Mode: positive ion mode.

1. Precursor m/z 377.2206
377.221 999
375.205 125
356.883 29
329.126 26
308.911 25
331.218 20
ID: Best ion formula, uncertain: C24H29N2O2+. This scan alone may not settle the call. RT 299 s.

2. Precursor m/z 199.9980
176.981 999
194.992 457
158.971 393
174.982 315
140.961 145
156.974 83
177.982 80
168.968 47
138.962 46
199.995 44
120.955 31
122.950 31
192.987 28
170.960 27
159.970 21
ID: Likely inorganic or metal-containing ion. RT 261 s.

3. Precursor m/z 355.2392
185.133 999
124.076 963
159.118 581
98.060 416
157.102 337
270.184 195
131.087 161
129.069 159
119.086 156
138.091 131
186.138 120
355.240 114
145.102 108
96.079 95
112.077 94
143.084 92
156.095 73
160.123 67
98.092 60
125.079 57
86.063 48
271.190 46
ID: Best ion formula, uncertain: C22H31N2O2+. RT 307 s.
Peaks: 98.060: C5H8NO+; 112.077: C6H10NO+; 119.086: C9H11+; 124.076: C7H10NO+; 129.069: C10H9+; 131.087: C10H11+; 138.091: C8H12NO+; 145.102: C11H13+; 157.102: C12H13+; 159.118: C12H15+; 185.133: C14H17+; 355.240: C22H31N2O2+ precursor

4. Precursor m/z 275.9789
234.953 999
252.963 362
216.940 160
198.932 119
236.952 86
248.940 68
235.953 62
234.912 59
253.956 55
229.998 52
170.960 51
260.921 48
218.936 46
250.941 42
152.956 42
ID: Likely inorganic or metal-containing ion. RT 249 s.

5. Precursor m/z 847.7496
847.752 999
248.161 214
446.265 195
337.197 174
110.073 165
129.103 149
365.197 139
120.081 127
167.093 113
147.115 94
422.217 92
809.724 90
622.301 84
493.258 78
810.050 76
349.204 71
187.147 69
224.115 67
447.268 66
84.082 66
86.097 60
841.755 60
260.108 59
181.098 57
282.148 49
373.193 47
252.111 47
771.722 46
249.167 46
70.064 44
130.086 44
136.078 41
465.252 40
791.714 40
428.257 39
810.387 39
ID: Fragments with one fitting formula: 86.097 C5H12N+, 84.082 C5H10N+, 70.064 C4H8N+. Possible markers: 86.097 (leucine or isoleucine immonium), 84.082 (lysine or pipecolate immonium), 70.064 (proline immonium). RT 241 s.

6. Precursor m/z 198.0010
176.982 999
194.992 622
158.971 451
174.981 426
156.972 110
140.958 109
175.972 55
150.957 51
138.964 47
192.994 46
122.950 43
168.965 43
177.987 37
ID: Likely inorganic or metal-containing ion. RT 259 s.

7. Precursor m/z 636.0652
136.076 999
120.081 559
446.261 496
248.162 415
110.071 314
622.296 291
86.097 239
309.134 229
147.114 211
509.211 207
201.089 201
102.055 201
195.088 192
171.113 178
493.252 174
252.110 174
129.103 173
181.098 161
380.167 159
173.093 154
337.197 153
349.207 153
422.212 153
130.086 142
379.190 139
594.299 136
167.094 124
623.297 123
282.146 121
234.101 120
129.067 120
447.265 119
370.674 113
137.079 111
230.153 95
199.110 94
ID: Fragments with one fitting formula: 120.081 C8H10N+, 102.055 C4H8NO2+, 86.097 C5H12N+. Possible markers: 120.081 (phenylalanine immonium), 86.097 (leucine or isoleucine immonium). RT 240 s.

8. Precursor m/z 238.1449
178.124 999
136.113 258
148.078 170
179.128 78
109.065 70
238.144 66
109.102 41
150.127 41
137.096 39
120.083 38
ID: Likely formula C13H19NO3 ([M+H]+, ion C13H20NO3+). RT 292 s.
Peaks: 109.065: C7H9O+; 109.102: C8H13+; 136.113: C9H14N+; 178.124: C11H16NO+ (loss of C2H4O2); 238.144: C13H20NO3+ precursor

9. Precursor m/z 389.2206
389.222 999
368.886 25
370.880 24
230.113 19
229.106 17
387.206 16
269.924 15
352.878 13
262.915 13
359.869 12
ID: Best ion formula, uncertain: C23H30N2NaO2+. This scan alone may not settle the call. RT 322 s.

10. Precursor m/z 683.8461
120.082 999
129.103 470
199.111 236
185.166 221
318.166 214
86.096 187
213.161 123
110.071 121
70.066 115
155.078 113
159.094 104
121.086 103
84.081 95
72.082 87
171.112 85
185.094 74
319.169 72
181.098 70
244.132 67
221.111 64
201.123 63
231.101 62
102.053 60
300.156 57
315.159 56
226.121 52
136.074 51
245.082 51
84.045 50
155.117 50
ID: Fragments with one fitting formula: 120.082 C8H10N+, 86.096 C5H12N+, 84.081 C5H10N+, 84.045 C4H6NO+, 72.082 C4H10N+, 70.066 C4H8N+. Possible markers: 120.082 (phenylalanine immonium), 86.096 (leucine or isoleucine immonium). RT 243 s.

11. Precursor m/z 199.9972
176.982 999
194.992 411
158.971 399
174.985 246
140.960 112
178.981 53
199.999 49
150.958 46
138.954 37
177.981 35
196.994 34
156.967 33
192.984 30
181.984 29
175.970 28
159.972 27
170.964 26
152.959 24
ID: Likely inorganic or metal-containing ion. RT 294 s.

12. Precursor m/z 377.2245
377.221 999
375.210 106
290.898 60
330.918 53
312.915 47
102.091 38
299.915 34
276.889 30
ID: Best ion formula, uncertain: C24H29N2O2+. This scan alone may not settle the call. RT 301 s.

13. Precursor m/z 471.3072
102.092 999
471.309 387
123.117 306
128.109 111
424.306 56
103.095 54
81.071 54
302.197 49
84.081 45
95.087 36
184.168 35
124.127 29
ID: Likely formula C24H42N2O7 ([M+H]+, ion C24H43N2O7+). RT 279 s.
Peaks: 81.071: C6H9+; 84.081: C5H10N+; 102.092: C5H12NO+; 123.117: C9H15+; 128.109: C7H14NO+; 302.197: C15H28NO5+; 471.309: C24H43N2O7+ precursor

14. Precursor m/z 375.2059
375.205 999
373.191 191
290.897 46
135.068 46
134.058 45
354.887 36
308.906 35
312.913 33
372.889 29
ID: Best ion formula, uncertain: C24H27N2O2+. This scan alone may not settle the call. RT 281 s.

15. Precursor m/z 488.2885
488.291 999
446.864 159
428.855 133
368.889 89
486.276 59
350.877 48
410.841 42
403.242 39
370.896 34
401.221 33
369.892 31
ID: Best ion formula, uncertain: C28H39N3NaO3+. This scan alone may not settle the call. RT 301 s.

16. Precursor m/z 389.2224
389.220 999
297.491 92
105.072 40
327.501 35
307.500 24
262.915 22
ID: Best ion formula, uncertain: C21H25N8+. This scan alone may not settle the call. RT 321 s.

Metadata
Species: Mus musculus
MS platform: impact
Preparation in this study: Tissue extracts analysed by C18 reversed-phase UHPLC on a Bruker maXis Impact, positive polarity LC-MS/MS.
This injection: treatment: Trichomonas colonization; material: cervix; method: C18 RP-UHPLC positive maXis Impact
MassIVE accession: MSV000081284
